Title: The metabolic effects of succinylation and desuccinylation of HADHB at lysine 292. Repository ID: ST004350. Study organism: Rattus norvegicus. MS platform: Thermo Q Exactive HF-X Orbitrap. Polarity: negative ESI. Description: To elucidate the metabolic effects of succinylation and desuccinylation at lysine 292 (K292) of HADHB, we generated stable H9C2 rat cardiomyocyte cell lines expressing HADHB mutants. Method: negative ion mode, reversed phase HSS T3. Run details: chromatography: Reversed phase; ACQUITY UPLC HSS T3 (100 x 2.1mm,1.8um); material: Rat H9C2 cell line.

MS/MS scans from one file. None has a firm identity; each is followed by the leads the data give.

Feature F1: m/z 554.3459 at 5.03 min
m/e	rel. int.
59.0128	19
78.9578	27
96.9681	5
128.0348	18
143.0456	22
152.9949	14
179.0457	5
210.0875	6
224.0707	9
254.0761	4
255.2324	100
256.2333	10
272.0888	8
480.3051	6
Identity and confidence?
Composition C26H53NO9P-; not identified further.

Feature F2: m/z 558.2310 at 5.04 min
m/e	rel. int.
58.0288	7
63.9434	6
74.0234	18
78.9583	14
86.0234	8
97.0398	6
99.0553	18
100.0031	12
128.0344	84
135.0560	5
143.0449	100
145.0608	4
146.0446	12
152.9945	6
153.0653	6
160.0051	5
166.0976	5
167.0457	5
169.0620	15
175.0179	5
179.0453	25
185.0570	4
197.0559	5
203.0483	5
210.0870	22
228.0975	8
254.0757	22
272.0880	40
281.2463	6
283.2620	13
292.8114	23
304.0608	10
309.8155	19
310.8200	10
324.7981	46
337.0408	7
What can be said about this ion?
Small ions: 143.0449 C5H7N2O3-, 128.0344 C5H6NO3-, 100.0031 C3H2NO3-, 99.0553 C4H7N2O-, 97.0398 C4H5N2O-, 86.0234 C3H4NO2-, 58.0288 C2H4NO-.

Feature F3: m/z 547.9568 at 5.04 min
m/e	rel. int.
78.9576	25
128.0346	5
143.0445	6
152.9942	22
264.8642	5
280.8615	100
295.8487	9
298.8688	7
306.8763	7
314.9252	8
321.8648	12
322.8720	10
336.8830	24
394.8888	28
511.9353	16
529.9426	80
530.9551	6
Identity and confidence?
Reads as inorganic or metal-containing ion. (p = 0.80)

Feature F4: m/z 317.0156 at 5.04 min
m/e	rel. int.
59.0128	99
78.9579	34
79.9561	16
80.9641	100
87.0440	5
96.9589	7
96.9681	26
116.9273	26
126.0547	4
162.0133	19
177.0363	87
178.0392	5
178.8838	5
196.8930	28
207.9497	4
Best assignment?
C12H13O6S2-; most likely C12H14O6S2 as [M-H]-. No structure assigned. (p = 0.84).
Annotated peaks: 59.0128: C2H3O2-; 80.9641: HO3S-; 87.0440: C4H7O2-; 96.9589: HO4S-; 162.0133: C9H6OS-•; 177.0363: C10H9OS- (loss of C2H4O5S)

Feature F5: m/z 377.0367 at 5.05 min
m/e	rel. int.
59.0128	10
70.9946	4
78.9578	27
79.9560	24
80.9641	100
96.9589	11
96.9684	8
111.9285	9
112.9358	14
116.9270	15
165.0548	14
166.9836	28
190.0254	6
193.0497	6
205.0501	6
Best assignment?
Reads as inorganic or metal-containing ion. (p = 0.80)

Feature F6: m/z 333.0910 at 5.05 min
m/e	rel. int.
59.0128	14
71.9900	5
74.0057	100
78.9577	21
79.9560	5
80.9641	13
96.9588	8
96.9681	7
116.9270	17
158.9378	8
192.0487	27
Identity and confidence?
Likely Penicillin G, CC1(C)SC2C(NC(=O)Cc3ccccc3)C(=O)N2C1C(=O)O or a close isomer (C16H18N2O4S, [M-H]-). (p = 0.78).
Annotated peaks: 59.0128: C2H3O2-; 71.9900: C2H2NS-; 74.0057: C2H4NS-; 80.9641: HO3S-; 96.9588: HO4S-
Structure candidates for C16H18N2O4S [M-H]-, most likely first: Penicillin G, CC1(C)SC2C(NC(=O)Cc3ccccc3)C(=O)N2C1C(=O)O 0.43; CC1(C)CN2C(=O)C(NC(=O)C(C(=O)O)c3ccccc3)C2S1 0.04; not listed 0.53

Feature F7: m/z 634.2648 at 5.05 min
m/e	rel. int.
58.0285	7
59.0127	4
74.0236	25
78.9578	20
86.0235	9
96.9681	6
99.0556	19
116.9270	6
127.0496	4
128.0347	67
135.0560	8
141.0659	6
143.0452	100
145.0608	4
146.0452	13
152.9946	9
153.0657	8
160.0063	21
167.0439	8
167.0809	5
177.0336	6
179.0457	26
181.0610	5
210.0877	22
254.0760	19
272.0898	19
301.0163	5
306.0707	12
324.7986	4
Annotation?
Small ions: 153.0657 C7H9N2O2-, 143.0452 C5H7N2O3-, 141.0659 C6H9N2O2-, 128.0347 C5H6NO3-, 99.0556 C4H7N2O-, 86.0235 C3H4NO2-, 74.0236 C2H4NO2-.

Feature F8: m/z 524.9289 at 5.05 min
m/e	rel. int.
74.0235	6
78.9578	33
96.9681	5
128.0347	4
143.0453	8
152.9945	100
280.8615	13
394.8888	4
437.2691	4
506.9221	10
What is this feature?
Reads as inorganic or metal-containing ion. (p = 0.80)
